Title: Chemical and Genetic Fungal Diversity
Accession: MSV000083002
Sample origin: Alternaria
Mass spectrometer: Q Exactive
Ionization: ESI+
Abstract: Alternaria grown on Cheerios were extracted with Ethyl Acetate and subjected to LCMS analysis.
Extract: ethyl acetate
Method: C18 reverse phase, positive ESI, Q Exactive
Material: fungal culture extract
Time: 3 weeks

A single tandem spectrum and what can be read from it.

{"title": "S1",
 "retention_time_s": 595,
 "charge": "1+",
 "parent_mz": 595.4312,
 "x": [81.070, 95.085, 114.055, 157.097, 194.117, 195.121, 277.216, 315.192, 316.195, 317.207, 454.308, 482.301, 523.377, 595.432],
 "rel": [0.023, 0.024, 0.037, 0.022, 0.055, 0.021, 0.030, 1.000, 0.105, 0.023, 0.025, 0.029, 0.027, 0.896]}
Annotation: Tentative composition C36H60NaO5+. Another ion of the same compound would help confirm this. Estimated probability 0.72.
Peak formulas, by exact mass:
- m/z 595.432 C36H60NaO5+ (precursor)
- m/z 315.192 C18H28NaO3+
